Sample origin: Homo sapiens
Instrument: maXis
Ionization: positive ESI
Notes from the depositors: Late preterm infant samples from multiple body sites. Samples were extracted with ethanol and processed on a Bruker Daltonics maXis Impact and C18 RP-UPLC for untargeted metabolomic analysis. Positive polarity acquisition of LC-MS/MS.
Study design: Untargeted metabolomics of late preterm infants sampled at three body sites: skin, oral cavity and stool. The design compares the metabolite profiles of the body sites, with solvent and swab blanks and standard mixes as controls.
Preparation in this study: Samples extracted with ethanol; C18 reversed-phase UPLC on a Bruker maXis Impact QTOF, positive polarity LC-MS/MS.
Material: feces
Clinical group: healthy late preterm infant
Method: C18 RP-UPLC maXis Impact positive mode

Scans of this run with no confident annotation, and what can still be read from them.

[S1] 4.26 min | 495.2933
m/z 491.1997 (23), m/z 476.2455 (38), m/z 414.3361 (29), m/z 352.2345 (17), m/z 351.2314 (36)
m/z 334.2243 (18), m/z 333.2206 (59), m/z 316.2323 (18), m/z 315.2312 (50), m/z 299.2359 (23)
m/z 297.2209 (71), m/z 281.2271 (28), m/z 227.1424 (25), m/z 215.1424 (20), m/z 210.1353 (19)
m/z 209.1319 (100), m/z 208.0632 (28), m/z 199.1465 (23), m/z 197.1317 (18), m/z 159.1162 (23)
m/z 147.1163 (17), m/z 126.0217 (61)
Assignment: Losses from the precursor: C6H12O6 to 315.2312.

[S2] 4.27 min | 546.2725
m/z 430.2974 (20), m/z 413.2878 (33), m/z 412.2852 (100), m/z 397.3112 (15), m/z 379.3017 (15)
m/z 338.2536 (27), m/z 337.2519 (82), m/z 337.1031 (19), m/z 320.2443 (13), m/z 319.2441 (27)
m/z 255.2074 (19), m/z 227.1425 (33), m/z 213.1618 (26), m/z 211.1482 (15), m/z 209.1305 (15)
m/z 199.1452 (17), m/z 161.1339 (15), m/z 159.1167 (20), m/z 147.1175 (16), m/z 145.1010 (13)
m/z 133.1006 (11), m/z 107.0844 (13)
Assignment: [M+H]+ of C26H43NO9S; a weak lead is CC(CCC(=O)NCC(=O)O)C1CCC2C3C(O)CC4CC(OS(=O)(=O)O)CCC4(C)C3CC(O)C12C or something close to it.
Chance of each structure for C26H43NO9S [M+H]+: CC(CCC(=O)NCC(=O)O)C1CCC2C3C(O)CC4CC(OS(=O)(=O)O)CCC4(C)C3CC(O)C12C (19%); CC(CCC(=O)NCC(=O)O)C1CCC2C3C(OS(=O)(=O)O)CC4CC(O)CCC4(C)C3CC(O)C12C (6%); other (75%)
Peak formulas, by exact mass: 107.0844 C8H11+; 133.1006 C10H13+; 145.1010 C11H13+; 147.1175 C11H15+; 159.1167 C12H15+; 161.1339 C12H17+; 211.1482 C16H19+; 227.1425 C16H19O+; 320.2443 C16H34NO5+; 337.2519 C24H33O+; 412.2852 C23H42NO3S+; 430.2974 C23H44NO4S+

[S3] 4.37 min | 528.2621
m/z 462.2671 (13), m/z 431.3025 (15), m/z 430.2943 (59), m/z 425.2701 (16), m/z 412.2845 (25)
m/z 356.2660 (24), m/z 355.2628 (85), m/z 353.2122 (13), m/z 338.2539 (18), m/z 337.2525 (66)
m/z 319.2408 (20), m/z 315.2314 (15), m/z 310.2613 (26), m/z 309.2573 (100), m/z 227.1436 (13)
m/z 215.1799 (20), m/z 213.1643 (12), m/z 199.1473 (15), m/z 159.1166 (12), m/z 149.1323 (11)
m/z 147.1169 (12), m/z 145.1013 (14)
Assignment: Ion C26H42NO8S+, likely [M+H]+ of C26H41NO8S; structure open.
Chance of each structure for C26H41NO8S [M+H]+: CC(CCC(=O)NCC(=O)O)C1CCC2C3CCC4CC(OS(=O)(=O)O)CCC4(C)C3CC(=O)C12C (in silico) (12%); other (88%)
Peak formulas, by exact mass: 145.1013 C11H13+; 147.1169 C11H15+; 149.1323 C11H17+; 159.1166 C12H15+; 199.1473 C15H19+; 213.1643 C16H21+; 215.1799 C16H23+; 227.1436 C16H19O+; 309.2573 C23H33+; 315.2314 C21H31O2+; 319.2408 C24H31+; 337.2525 C24H33O+; 355.2628 C24H35O2+; 425.2701 C24H41O4S+; 430.2943 C26H40NO4+ (H2O4S lost)

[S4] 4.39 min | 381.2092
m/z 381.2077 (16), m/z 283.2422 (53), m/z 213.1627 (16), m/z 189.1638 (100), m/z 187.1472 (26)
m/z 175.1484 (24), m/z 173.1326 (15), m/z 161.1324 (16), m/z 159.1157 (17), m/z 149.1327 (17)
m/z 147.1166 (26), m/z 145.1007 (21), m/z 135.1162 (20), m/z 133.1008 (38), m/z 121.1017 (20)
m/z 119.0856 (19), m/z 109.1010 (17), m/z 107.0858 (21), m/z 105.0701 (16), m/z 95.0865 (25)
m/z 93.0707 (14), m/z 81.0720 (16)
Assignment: Ion formula probably C21H33O4S+. Likely class: Steroids and steroid derivatives.
Peak formulas, by exact mass: 93.0707 C7H9+; 95.0865 C7H11+; 105.0701 C8H9+; 107.0858 C8H11+; 109.1010 C8H13+; 119.0856 C9H11+; 121.1017 C9H13+; 133.1008 C10H13+; 135.1162 C10H15+; 145.1007 C11H13+; 147.1166 C11H15+; 149.1327 C11H17+; 159.1157 C12H15+; 161.1324 C12H17+; 173.1326 C13H17+; 175.1484 C13H19+; 187.1472 C14H19+; 189.1638 C14H21+; 213.1627 C16H21+; 283.2422 C21H31+ (H2O4S lost); 381.2077 C21H33O4S+ (precursor)

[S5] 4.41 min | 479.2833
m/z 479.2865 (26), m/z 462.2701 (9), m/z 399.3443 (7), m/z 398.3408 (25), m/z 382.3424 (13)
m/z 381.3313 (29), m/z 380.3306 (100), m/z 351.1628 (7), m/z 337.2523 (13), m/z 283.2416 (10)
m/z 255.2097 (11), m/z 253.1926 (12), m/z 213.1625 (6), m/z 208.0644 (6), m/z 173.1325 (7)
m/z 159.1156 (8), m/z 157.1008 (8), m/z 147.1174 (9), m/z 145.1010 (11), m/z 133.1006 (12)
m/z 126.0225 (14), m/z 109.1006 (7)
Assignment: Small ions: 173.1325 C13H17+, 147.1174 C11H15+, 145.1010 C11H13+.

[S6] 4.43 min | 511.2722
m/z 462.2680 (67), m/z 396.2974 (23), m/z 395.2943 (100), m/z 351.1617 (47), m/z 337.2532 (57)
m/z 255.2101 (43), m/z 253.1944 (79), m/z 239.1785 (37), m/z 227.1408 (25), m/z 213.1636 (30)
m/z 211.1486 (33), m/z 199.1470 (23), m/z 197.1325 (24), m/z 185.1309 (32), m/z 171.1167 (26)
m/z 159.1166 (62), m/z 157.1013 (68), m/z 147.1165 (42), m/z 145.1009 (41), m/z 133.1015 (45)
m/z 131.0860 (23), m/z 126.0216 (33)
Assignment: Ion C27H43O7S+, likely [M+H]+ of C27H42O7S; structure open. Likely class: Steroids and steroid derivatives.
Peak formulas, by exact mass: 131.0860 C10H11+; 133.1015 C10H13+; 145.1009 C11H13+; 147.1165 C11H15+; 157.1013 C12H13+; 159.1166 C12H15+; 171.1167 C13H15+; 197.1325 C15H17+; 199.1470 C15H19+; 211.1486 C16H19+; 213.1636 C16H21+; 239.1785 C18H23+; 253.1944 C19H25+; 255.2101 C19H27+; 337.2532 C24H33O+; 351.1617 C19H27O4S+

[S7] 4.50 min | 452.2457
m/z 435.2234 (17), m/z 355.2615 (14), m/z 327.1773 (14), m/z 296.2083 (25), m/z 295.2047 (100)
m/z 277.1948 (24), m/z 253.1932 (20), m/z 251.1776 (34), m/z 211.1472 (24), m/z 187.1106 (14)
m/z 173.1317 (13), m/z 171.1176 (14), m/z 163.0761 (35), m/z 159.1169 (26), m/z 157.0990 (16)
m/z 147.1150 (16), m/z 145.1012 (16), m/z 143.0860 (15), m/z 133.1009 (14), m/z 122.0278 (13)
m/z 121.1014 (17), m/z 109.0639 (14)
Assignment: Ion C24H38NO5S+, likely [M+H]+ of C24H37NO5S; structure open.
Peak formulas, by exact mass: 109.0639 C7H9O+; 121.1014 C9H13+; 122.0278 C3H8NO2S+; 133.1009 C10H13+; 143.0860 C11H11+; 145.1012 C11H13+; 159.1169 C12H15+; 163.0761 C10H11O2+; 171.1176 C13H15+; 173.1317 C13H17+; 187.1106 C13H15O+; 211.1472 C16H19+; 251.1776 C19H23+; 253.1932 C19H25+; 277.1948 C21H25+; 295.2047 C21H27O+; 327.1773 C21H27OS+; 355.2615 C24H35O2+ (H3NO3S lost); 435.2234 C24H35O5S+ (NH3 lost)

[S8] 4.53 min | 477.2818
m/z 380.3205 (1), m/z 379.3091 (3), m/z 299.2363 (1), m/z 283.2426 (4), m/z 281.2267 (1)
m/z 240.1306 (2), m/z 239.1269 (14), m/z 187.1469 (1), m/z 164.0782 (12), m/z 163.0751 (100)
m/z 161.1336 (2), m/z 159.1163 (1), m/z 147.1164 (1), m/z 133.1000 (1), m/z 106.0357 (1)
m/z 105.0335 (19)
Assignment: Tentative formulas, best first: C22H41N2O9+ 0.10.

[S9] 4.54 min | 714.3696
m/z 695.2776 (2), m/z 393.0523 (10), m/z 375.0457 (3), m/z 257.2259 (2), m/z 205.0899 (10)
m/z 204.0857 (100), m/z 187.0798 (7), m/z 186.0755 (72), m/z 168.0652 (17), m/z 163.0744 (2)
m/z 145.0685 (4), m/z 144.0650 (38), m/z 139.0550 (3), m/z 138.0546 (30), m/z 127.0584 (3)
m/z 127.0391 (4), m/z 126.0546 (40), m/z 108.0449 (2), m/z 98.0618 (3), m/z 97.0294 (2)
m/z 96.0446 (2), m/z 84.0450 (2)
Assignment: Ion C35H56NO14+, likely [M+H]+ of C35H55NO14; structure open.
Peak formulas, by exact mass: 126.0546 C6H8NO2+; 138.0546 C7H8NO2+; 144.0650 C6H10NO3+; 168.0652 C8H10NO3+; 186.0755 C8H12NO4+; 204.0857 C8H14NO5+

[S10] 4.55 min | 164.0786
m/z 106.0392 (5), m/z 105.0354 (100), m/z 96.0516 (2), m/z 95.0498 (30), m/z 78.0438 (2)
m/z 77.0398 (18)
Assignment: Ion formula C10H11O2+; adduct and structure open. What was isolated is the M+1 isotope of that ion.

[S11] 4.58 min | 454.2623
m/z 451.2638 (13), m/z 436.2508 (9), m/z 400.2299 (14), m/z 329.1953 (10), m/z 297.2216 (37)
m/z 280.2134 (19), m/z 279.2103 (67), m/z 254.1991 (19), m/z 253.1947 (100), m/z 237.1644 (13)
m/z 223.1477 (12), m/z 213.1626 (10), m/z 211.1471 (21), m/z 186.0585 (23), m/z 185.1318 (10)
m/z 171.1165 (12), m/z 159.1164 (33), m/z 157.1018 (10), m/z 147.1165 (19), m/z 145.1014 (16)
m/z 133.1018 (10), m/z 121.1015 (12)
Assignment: Ion C24H40NO5S+, likely [M+H]+ of C24H39NO5S; structure open.
Peak formulas, by exact mass: 121.1015 C9H13+; 133.1018 C10H13+; 145.1014 C11H13+; 147.1165 C11H15+; 157.1018 C12H13+; 159.1164 C12H15+; 171.1165 C13H15+; 185.1318 C14H17+; 186.0585 C8H12NO2S+; 211.1471 C16H19+; 213.1626 C16H21+; 223.1477 C17H19+; 237.1644 C18H21+; 253.1947 C19H25+; 279.2103 C21H27+; 297.2216 C21H29O+; 329.1953 C21H29OS+; 400.2299 C24H34NO2S+ (3 H2O lost); 436.2508 C24H38NO4S+ (H2O lost)

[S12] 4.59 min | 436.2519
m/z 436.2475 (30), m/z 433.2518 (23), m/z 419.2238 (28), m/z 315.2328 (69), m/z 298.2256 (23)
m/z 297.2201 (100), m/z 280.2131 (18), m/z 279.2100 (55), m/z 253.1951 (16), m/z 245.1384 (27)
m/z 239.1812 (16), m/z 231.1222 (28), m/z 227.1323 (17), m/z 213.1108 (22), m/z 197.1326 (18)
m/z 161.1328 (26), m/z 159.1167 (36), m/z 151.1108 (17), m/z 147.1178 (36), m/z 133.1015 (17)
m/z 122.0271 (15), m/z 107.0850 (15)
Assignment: Ion C24H38NO4S+, likely [M+H]+ of C24H37NO4S; structure open.
Chance of each structure for C24H37NO4S [M+H]+: CC(=O)C1C(SCC(N)C(=O)O)CC2C3CC=C4CC(O)CCC4(C)C3CCC21C (54%); other (46%)
Peak formulas, by exact mass: 107.0850 C8H11+; 122.0271 C3H8NO2S+; 133.1015 C10H13+; 147.1178 C11H15+; 151.1108 C10H15O+; 159.1167 C12H15+; 161.1328 C12H17+; 197.1326 C15H17+; 213.1108 C11H17O4+; 253.1951 C19H25+; 279.2100 C21H27+; 297.2201 C21H29O+; 419.2238 C24H35O4S+ (NH3 lost); 436.2475 C24H38NO4S+ (precursor)

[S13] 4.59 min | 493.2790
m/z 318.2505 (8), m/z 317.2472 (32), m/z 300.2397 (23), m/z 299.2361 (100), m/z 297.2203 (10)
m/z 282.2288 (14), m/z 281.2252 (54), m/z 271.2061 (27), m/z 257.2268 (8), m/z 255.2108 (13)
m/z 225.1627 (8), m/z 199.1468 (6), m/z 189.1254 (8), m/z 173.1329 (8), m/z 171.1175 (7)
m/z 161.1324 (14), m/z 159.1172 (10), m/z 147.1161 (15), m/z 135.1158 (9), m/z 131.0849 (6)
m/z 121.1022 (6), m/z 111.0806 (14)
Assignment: Ion formula probably C27H41O8+.
Chance of each structure: CC(=O)C1CCC2C3CC=C4CC(OC5OC(C(=O)O)C(O)C(O)C5O)CCC4(C)C3CCC12C as [M+H]+ (in silico) (9%); 17alpha-hydroxypregnanolone glucuronide, CC(=O)C1(O)CCC2C3CCC4CC(OC5OC(C(=O)O)C(O)C(O)C5O)CCC4(C)C3CCC21C as [M+H-H2O]+ (3%); other (88%)
Peak formulas, by exact mass: 111.0806 C7H11O+; 121.1022 C9H13+; 131.0849 C10H11+; 135.1158 C10H15+; 147.1161 C11H15+; 159.1172 C12H15+; 161.1324 C12H17+; 171.1175 C13H15+; 173.1329 C13H17+; 199.1468 C15H19+; 225.1627 C17H21+; 255.2108 C19H27+; 257.2268 C19H29+; 271.2061 C19H27O+; 281.2252 C21H29+; 297.2203 C21H29O+; 299.2361 C21H31O+; 317.2472 C21H33O2+

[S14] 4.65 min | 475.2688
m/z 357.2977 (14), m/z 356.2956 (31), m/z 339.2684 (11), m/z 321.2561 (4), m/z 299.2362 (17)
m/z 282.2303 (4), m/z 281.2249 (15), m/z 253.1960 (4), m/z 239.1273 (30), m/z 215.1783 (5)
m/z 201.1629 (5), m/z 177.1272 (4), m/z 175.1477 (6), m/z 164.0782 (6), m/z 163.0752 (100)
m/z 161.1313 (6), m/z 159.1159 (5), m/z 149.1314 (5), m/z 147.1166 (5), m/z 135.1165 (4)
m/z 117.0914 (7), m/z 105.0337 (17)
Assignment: Losses from the precursor: C6H8O6 to 299.2362. Small ions: 147.1166 C11H15+.

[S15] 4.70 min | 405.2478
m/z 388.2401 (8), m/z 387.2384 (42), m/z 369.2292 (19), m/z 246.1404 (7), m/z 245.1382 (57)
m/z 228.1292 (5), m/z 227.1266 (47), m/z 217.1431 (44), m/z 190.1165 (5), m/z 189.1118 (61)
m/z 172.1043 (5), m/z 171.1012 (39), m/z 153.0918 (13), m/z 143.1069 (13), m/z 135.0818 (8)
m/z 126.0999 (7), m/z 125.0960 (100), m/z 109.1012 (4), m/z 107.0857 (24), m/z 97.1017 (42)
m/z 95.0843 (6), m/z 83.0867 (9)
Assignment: Ion formula probably C20H37O8+.
Peak formulas, by exact mass: 83.0867 C6H11+; 95.0843 C7H11+; 97.1017 C7H13+; 107.0857 C8H11+; 109.1012 C8H13+; 125.0960 C8H13O+; 143.1069 C8H15O2+; 153.0918 C9H13O2+; 171.1012 C9H15O3+; 189.1118 C9H17O4+; 217.1431 C11H21O4+; 227.1266 C12H19O4+; 245.1382 C12H21O5+; 369.2292 C20H33O6+ (2 H2O lost); 387.2384 C20H35O7+ (H2O lost)
